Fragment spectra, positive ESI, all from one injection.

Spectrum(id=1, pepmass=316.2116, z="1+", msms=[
    (84.081,6,"C5H10N+"),
    (85.065,3),
    (99.044,6,"C5H7O2+"),
    (102.092,5,"C5H12NO+"),
    (115.039,5,"C5H7O3+"),
    (123.117,5,"C9H15+"),
    (154.086,10,"C8H12NO2+"),
    (159.066,23,"C7H11O4+"),
    (176.092,24,"C7H14NO4+"),
    (216.123,96,"C10H18NO4+"),
    (316.212,100,"C16H30NO5+ (precursor)")
])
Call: Tentatively COC(=O)CCC(=O)OCCN1C(C)(C)CC(O)CC1(C)C (C16H29NO5, [M+H]+). Confidence 0.66. RT 90 s.
Chance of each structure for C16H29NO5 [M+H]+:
COC(=O)CCC(=O)OCCN1C(C)(C)CC(O)CC1(C)C, p=0.66
C=C(CC(=O)OC)OOCCN1C(C)(C)CC(O)CC1(C)C, p=0.06
COC(=O)CCC(=O)OCCN1C(C)(C)CCC(O)C1(C)C, p=0.03
none of these, p=0.25

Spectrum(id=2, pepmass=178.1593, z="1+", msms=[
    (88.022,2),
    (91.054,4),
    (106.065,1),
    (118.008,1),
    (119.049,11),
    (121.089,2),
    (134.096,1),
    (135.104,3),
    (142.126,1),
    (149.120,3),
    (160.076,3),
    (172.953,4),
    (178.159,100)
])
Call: Ion formula probably C12H20N+. RT 95 s.

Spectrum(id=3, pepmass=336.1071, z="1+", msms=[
    (96.044,3),
    (136.076,4,"C8H10NO+"),
    (155.034,3),
    (162.055,5,"C9H8NO2+"),
    (174.091,11,"C11H12NO+"),
    (188.052,2),
    (200.107,3),
    (214.087,10,"C13H12NO2+"),
    (216.102,2),
    (232.098,3),
    (242.081,5,"C14H12NO3+"),
    (244.097,9,"C14H14NO3+"),
    (246.077,13,"C13H12NO4+"),
    (259.083,4),
    (260.092,23,"C14H14NO4+"),
    (272.092,4),
    (290.102,100,"C15H16NO5+"),
    (306.098,5,"C15H16NO6+"),
    (318.098,9,"C16H16NO6+"),
    (336.108,10,"C16H18NO7+ (precursor)")
])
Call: Ion C16H18NO7+, likely [M+H]+ of C16H17NO7; structure open. Confidence 0.72. RT 96 s.
Chance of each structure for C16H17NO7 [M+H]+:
Salfredin A7, CC(C(=O)O)C1Cc2c(cc3c(c2O)CN(C(C)C(=O)O)C3=O)O1, p=0.13
CCN1C(=O)c2c(cc3c(c2O)OCO3)C2=CC(O)C(O)C(O)C21, p=0.03
none of these, p=0.84

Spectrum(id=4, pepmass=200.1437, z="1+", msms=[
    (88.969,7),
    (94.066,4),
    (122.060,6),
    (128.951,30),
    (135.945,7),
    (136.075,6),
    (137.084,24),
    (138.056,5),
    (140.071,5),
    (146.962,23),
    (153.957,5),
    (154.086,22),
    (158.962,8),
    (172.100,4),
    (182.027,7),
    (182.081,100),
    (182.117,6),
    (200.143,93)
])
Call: Likely inorganic or metal-containing ion. A better scan would help confirm this. Confidence 0.78. RT 97 s.

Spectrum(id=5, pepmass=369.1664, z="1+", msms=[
    (110.060,5,"C6H8NO+"),
    (126.055,2),
    (136.076,11,"C8H10NO+"),
    (152.071,5,"C8H10NO2+"),
    (164.071,100,"C9H10NO2+"),
    (182.081,91,"C9H12NO3+"),
    (194.081,9,"C10H12NO3+"),
    (333.144,7,"C17H21N2O5+")
])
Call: Ion formula probably C17H25N2O7+. Another ion of the same compound would help confirm this. Confidence 0.77. RT 97 s.

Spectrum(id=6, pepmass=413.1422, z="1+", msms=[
    (120.065,13,"C4H10NO3+ (*NC(C(=O)O)C(C)O)"),
    (136.062,100,"C5H6N5+ protonated adenine"),
    (162.041,85,"C6H4N5O+"),
    (251.089,2),
    (268.105,2),
    (281.099,66,"C10H13N6O4+ (*n1cnc2c(NC(=O)NC(C(=O)O)C(C)O)ncnc21)")
])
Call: Likely N6-Threonylcarbamoyladenosine, CC(O)C(NC(=O)Nc1ncnc2c1ncn2C1OC(CO)C(O)C1O)C(=O)O (C15H20N6O8, [M+H]+). Likely class: Purine nucleosides. Confidence 0.76. RT 101 s.
Chance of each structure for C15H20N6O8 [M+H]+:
N6-Threonylcarbamoyladenosine, CC(O)C(NC(=O)Nc1ncnc2c1ncn2C1OC(CO)C(O)C1O)C(=O)O, p=0.76
none of these, p=0.24

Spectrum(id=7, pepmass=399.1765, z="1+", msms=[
    (152.071,24,"C8H10NO2+"),
    (166.086,10,"C9H12NO2+"),
    (182.081,39,"C9H12NO3+"),
    (194.081,100,"C10H12NO3+"),
    (200.092,4,"C9H14NO4+"),
    (212.092,78,"C10H14NO4+"),
    (243.113,6),
    (257.092,2),
    (271.108,18,"C15H15N2O3+"),
    (299.102,5,"C16H15N2O4+"),
    (317.113,6,"C16H17N2O5+"),
    (335.123,2),
    (363.155,10,"C18H23N2O6+")
])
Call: Ion formula probably C18H27N2O8+. Confidence 0.84. RT 102 s.

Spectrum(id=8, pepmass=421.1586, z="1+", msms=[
    (148.037,1),
    (162.053,5,"C7H9NNaO2+"),
    (179.055,5,"C6H11O6+"),
    (182.081,2,"C9H12NO3+"),
    (188.068,2,"C9H11NNaO2+"),
    (192.063,3,"C8H11NNaO3+"),
    (204.063,2,"C9H11NNaO3+"),
    (205.071,5,"C8H13O6+"),
    (206.043,44,"C8H9NNaO4+"),
    (208.058,13,"C8H11NNaO4+"),
    (220.058,2,"C9H11NNaO4+"),
    (221.066,18,"C8H13O7+"),
    (222.074,18,"C9H13NNaO4+"),
    (234.074,14,"C10H13NNaO4+"),
    (341.111,7),
    (361.138,6,"C16H22N2NaO6+"),
    (403.147,15,"C18H24N2NaO7+"),
    (421.158,100,"C18H26N2NaO8+ (precursor)")
])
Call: Ion formula probably C18H26N2NaO8+. Confidence 0.60. RT 102 s.

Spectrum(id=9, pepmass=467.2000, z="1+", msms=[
    (85.029,9,"C4H5O2+"),
    (97.028,4),
    (110.097,3),
    (116.039,3),
    (138.091,48,"C8H12NO+"),
    (140.071,35,"C7H10NO2+"),
    (151.911,2),
    (166.086,75,"C9H12NO2+"),
    (176.071,10,"C10H10NO2+"),
    (212.095,11,"C13H12N2O+•"),
    (213.103,5,"C13H13N2O+"),
    (216.102,6,"C13H14NO2+"),
    (218.118,11,"C13H16NO2+"),
    (223.124,3),
    (232.133,6,"C14H18NO2+"),
    (241.134,11,"C15H17N2O+"),
    (242.117,3),
    (246.112,25,"C14H16NO3+"),
    (256.121,5),
    (259.142,5),
    (260.128,44,"C15H18NO3+"),
    (269.128,69,"C16H17N2O2+"),
    (274.131,4),
    (287.139,14,"C16H19N2O3+"),
    (288.121,19,"C13H20O7+•"),
    (305.149,100,"C16H21N2O4+"),
    (412.115,3)
])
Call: Ion formula probably C22H31N2O9+. Confidence 0.62. RT 104 s.

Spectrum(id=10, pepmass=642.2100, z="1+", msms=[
    (76.022,43,"C2H6NS+"),
    (84.045,7,"C4H6NO+"),
    (116.017,11,"C4H6NOS+"),
    (130.050,12,"C5H8NO3+"),
    (142.033,3),
    (144.012,12,"C5H6NO2S+"),
    (162.022,68,"C5H8NO3S+"),
    (164.070,2),
    (179.049,100),
    (215.049,3),
    (229.097,3),
    (233.060,28),
    (243.113,7),
    (245.060,7),
    (245.092,7),
    (259.107,3),
    (271.108,17),
    (287.103,8),
    (289.119,7),
    (299.101,7),
    (305.113,2),
    (308.091,94),
    (335.124,17)
])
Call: Ion formula probably C26H36N5O12S+. Likely class: Carboxylic acids and derivatives. Confidence 0.62. RT 104 s.

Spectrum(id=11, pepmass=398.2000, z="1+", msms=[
    (81.034,5,"C5H5O+"),
    (85.029,100,"C4H5O2+"),
    (87.044,21,"C4H7O2+"),
    (91.039,5,"C3H7O3+"),
    (97.029,81,"C5H5O2+"),
    (97.065,2),
    (99.044,5,"C5H7O2+"),
    (103.039,3),
    (109.028,11,"C6H5O2+"),
    (111.080,10,"C7H11O+"),
    (115.039,84,"C5H7O3+"),
    (127.039,45,"C6H7O3+"),
    (133.050,79,"C5H9O4+"),
    (145.050,70,"C6H9O4+"),
    (150.076,8,"C5H12NO4+"),
    (153.091,5,"C9H13O2+"),
    (163.060,24,"C6H11O5+"),
    (183.102,5,"C10H15O3+"),
    (193.049,2),
    (201.111,4,"C10H17O4+"),
    (213.113,3),
    (217.071,5,"C9H13O6+"),
    (223.061,8),
    (231.123,3),
    (241.072,13),
    (259.081,17),
    (277.092,6),
    (295.103,12,"C11H19O9+")
])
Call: [M+NH4]+ of C16H28O10; a weak lead is C=C(C)CCOC1OC(COC2OCC(O)C(O)C2O)C(O)C(O)C1O or something close to it. Likely class: Fatty Acyls. Confidence 0.52. RT 105 s.
Chance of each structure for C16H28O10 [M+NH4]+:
C=C(C)CCOC1OC(COC2OCC(O)C(O)C2O)C(O)C(O)C1O, p=0.08
C=C(C)CCOC1OC(COC2OC(CO)C(O)C2O)C(O)C(O)C1O, p=0.05
CCC=CCOC1OC(COC2OCC(O)C(O)C2O)C(O)C(O)C1O, p=0.05
none of these, p=0.82

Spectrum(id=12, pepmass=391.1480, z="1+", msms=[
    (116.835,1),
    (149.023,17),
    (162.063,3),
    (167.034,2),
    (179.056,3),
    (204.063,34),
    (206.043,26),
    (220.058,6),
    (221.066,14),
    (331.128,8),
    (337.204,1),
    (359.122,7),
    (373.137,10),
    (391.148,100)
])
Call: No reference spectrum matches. No confident formula. Mass differences fit H2O to 373.137, CH4O to 359.122, C2H4O2 to 331.128. RT 105 s.

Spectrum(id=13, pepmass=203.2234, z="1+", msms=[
    (84.081,10,"C5H10N+"),
    (112.112,96),
    (129.139,100,"C7H17N2+"),
    (162.008,2),
    (203.223,16,"C10H27N4+ (precursor)")
])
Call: Tentatively Spermine, NCCCNCCCCNCCCN (C10H26N4, [M+H]+). Likely class: Organonitrogen compounds. Confidence 0.50. RT 110 s.
Chance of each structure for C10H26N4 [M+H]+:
Spermine, NCCCNCCCCNCCCN, p=0.50
none of these, p=0.50

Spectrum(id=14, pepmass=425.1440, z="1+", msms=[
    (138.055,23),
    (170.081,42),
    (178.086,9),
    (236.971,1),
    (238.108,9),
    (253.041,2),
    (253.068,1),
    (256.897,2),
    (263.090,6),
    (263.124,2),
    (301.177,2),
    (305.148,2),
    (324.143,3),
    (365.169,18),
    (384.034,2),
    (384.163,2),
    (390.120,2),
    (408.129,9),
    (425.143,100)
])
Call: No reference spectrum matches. Tentative formulas, best first: C14H26N4O9P+ (73% of fragment height). Mass differences fit C6H10O5 to 263.090. RT 113 s.

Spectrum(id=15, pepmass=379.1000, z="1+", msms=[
    (77.885,2),
    (185.042,61,"C6H10NaO5+"),
    (207.785,2),
    (217.047,17,"C10H10NaO4+"),
    (237.168,2),
    (240.908,2),
    (379.100,100,"C16H20NaO9+ (precursor)")
])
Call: Ion C16H20NaO9+, likely [M+Na]+ of C16H20O9; structure open. Confidence 0.81. RT 114 s.
Chance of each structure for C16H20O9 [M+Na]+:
COc1cc(C=CC(=O)O)ccc1OC1OC(CO)C(O)C(O)C1O, p=0.30
Gentiopicroside, C=CC1C2=CCOC(=O)C2=COC1OC1OC(CO)C(O)C(O)C1O, p=0.11
COc1ccc(C=CC(=O)O)cc1OC1OC(CO)C(O)C(O)C1O, p=0.07
COc1ccc(C=CC(=O)O)c(OC2OC(CO)C(O)C(O)C2O)c1, p=0.03
none of these, p=0.49

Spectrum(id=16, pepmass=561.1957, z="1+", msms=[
    (137.060,7,"C8H9O2+"),
    (203.053,100,"C6H12NaO6+"),
    (381.133,13,"C20H22NaO6+"),
    (561.194,42,"C26H34NaO12+ (precursor)")
])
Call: Likely Tanegoside (Not validated), COc1cc(C2OCC(C(OC3OC(CO)C(O)C(O)C3O)c3ccc(O)c(OC)c3)C2CO)ccc1O or a close isomer (C26H34O12, [M+Na]+). Likely class: Lignan glycosides. Confidence 0.86. RT 114 s.
Chance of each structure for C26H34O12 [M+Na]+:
Tanegoside (Not validated), COc1cc(C2OCC(C(OC3OC(CO)C(O)C(O)C3O)c3ccc(O)c(OC)c3)C2CO)ccc1O, p=0.18
none of these, p=0.82

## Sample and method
Source: Cucumis melo (melon)
MS platform: Q Exactive
Sample: time: 5 days; material: leaves; treatment: Bacillus subtilis triple mutant alone
Project: bacterized leaves
